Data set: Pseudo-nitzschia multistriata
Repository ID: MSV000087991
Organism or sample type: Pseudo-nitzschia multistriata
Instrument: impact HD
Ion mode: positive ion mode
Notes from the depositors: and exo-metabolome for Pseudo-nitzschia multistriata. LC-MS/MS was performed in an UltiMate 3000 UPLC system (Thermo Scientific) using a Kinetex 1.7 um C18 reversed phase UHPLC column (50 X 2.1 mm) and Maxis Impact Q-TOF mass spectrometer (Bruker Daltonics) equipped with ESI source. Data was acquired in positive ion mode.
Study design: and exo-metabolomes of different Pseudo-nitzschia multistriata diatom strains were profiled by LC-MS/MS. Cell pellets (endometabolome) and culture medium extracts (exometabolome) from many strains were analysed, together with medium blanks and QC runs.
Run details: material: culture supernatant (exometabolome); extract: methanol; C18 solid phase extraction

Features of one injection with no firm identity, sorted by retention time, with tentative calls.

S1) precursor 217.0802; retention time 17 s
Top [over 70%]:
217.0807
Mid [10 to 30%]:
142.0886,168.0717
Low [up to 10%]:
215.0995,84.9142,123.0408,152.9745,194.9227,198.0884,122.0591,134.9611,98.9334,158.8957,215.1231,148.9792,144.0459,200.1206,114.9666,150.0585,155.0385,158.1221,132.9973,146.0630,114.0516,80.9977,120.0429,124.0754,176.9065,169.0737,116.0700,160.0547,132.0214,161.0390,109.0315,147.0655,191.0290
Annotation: Low-mass fragments fit 147.0655 C6H11O4+, 116.0700 C5H10NO2+.

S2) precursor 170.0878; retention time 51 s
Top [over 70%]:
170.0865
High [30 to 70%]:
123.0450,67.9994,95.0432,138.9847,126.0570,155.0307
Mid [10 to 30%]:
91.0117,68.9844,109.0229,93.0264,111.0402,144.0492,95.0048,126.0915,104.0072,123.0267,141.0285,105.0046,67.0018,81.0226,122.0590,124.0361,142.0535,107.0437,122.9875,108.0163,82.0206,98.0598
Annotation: Not annotated.

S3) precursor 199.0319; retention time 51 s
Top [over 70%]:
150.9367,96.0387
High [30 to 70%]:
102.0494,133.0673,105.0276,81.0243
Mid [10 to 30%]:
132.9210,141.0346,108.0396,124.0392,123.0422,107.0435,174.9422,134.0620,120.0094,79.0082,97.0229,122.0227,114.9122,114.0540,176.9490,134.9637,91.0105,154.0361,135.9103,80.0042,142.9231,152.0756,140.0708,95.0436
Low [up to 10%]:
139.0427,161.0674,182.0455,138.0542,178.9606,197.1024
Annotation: Unassigned.

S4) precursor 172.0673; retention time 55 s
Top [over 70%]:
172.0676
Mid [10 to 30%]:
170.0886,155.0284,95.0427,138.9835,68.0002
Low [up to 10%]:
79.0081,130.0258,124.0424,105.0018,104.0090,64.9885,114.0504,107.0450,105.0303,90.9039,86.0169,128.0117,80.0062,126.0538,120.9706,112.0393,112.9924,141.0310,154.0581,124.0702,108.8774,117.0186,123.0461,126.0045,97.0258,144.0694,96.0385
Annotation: Mass differences fit C3H9N to 112.9924.

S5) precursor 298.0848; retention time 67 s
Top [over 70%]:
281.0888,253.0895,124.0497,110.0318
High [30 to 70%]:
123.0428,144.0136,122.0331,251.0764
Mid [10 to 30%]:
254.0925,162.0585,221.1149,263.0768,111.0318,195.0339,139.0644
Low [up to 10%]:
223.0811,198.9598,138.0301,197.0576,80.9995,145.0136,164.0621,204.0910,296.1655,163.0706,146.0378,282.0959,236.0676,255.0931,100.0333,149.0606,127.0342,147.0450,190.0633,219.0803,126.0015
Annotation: Low-mass fragments fit 138.0301 C5H4N3O2+.

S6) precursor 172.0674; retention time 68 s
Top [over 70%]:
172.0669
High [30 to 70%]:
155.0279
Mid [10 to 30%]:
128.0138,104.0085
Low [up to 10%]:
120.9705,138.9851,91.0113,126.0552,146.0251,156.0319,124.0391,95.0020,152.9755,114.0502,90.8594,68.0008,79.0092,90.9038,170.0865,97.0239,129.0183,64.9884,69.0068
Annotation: Unknown.

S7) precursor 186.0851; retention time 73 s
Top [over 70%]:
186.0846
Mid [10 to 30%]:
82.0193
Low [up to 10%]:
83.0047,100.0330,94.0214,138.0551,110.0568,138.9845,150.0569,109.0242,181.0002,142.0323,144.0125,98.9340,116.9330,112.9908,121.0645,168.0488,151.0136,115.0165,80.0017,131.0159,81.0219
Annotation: Unknown.

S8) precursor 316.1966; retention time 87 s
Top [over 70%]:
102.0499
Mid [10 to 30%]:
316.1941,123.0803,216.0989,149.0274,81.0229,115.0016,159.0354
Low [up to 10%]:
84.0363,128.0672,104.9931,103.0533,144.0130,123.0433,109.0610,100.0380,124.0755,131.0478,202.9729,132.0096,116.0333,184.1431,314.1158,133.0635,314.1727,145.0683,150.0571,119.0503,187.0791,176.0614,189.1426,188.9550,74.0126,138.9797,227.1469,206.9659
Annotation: No annotation.

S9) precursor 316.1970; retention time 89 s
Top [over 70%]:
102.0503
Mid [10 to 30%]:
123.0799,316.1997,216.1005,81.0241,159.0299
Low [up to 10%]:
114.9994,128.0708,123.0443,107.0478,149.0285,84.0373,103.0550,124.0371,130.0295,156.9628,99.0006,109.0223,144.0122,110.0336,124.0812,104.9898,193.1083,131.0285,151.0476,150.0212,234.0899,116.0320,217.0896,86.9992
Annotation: Unassigned.

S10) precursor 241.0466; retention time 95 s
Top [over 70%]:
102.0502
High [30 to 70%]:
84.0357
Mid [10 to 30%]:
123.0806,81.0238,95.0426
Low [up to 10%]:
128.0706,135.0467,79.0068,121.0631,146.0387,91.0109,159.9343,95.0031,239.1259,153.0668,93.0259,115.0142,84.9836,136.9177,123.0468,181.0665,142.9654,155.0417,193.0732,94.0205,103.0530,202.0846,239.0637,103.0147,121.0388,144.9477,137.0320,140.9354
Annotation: Not annotated.

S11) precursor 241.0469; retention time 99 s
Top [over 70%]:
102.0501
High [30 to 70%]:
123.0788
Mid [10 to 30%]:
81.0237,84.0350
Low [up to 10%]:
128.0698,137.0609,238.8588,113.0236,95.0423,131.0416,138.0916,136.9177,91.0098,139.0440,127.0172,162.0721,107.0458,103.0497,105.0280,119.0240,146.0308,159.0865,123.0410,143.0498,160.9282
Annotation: Low-mass fragments fit 113.0236 C5H5O3+.

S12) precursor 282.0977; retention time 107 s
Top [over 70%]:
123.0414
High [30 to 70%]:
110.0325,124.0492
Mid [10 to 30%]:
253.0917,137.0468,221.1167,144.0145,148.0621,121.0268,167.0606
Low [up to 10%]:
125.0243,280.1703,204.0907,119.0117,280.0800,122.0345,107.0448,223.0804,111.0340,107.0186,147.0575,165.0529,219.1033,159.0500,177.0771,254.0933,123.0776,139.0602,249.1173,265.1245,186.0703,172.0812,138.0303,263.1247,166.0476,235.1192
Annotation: Low-mass fragments fit 148.0621 C6H6N5+, 122.0345 C5H4N3O+.

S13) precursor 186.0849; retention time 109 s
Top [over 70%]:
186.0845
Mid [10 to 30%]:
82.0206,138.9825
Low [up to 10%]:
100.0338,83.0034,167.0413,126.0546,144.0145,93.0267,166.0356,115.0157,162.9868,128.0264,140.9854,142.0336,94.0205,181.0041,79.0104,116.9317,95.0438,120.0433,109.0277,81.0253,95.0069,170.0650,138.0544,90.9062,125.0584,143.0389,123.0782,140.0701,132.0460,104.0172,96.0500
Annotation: Low-mass fragments fit 140.0701 C7H10NO2+.

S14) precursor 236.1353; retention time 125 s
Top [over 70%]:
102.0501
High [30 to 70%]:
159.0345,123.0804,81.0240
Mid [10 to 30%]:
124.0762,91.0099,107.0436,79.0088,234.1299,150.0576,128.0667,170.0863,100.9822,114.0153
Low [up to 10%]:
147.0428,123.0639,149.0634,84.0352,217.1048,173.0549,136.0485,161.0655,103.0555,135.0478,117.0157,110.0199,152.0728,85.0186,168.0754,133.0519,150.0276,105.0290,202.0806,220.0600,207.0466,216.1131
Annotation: Low-mass fragments fit 123.0804 C8H11O+.

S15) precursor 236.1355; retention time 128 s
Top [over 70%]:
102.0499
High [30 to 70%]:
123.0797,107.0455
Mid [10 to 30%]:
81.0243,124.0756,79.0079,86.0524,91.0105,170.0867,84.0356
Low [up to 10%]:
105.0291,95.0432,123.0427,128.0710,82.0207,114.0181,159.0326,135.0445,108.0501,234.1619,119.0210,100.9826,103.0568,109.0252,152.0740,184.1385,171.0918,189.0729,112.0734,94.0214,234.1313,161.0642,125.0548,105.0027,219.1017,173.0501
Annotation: Low-mass fragments fit 128.0710 C6H10NO2+, 124.0756 C7H10NO+.

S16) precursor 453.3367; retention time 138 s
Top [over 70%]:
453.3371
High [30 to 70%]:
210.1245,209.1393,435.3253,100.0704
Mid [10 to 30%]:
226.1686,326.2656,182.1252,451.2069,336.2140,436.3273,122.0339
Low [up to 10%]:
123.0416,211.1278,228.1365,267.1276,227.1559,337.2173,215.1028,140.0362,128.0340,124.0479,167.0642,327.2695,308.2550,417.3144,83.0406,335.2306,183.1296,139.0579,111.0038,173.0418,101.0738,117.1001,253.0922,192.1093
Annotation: Best ion formula, uncertain: C30H45O3+. A better scan would help confirm this.
